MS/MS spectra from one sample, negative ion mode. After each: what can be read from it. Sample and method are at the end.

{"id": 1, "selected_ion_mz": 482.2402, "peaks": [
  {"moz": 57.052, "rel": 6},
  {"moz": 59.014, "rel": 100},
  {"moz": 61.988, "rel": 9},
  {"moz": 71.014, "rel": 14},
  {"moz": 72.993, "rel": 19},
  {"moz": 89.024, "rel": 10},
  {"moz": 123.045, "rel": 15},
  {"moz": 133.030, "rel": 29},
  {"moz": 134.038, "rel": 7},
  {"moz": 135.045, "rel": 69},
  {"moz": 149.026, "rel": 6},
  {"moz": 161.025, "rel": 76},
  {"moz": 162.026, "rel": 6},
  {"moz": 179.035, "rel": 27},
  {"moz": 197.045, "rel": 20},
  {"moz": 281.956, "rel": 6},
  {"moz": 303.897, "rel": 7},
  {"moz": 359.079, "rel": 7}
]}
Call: Tentative formulas, best first: C24H36NO9- (79% of fragment height). Top candidate: [M-H]- of C24H37NO9. If C24H36NO9-: main product ions: 197.045 C9H9O5-, 179.035 C9H7O4-, 161.025 C9H5O3-, 135.045 C8H7O2-, 133.030 C8H5O2-, 123.045 C7H7O2-, 89.024 C3H5O3-, 72.993 C2HO3-, 71.014 C3H3O2-, 59.014 C2H3O2-. Collision energy 27.5.

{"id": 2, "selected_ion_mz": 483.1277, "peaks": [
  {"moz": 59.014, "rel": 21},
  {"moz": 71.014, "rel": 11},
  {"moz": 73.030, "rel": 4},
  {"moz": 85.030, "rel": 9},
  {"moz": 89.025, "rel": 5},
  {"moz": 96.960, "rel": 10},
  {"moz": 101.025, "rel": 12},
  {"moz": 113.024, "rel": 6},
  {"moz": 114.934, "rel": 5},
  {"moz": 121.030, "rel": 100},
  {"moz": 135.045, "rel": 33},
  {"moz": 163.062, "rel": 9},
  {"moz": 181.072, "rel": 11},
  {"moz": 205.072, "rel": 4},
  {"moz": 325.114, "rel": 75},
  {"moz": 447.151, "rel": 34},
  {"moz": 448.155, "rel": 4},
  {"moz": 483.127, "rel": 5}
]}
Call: Neutral losses: HCl to 447.151. Low-mass fragments fit 163.062 C6H11O5-, 113.024 C5H5O3-, 101.025 C4H5O3-, 89.025 C3H5O3-, 85.030 C4H5O2-, 71.014 C3H3O2-, 59.014 C2H3O2-. Tentative formulas, best first: C19H28ClO12- (83% of fragment height). Collision energy 27.5.

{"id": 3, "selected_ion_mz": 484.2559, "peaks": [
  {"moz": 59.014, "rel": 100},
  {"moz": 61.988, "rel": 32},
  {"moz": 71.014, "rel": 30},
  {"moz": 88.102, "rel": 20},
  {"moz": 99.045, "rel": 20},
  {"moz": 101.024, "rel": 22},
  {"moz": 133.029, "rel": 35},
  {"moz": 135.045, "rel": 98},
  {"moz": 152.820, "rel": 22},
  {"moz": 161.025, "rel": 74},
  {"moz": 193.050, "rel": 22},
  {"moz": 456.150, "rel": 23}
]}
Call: Low-mass fragments fit 101.024 C4H5O3-, 99.045 C5H7O2-, 71.014 C3H3O2-, 59.014 C2H3O2-. Tentative formulas, best first: C24H38NO9- (73% of fragment height). Collision energy 27.5.
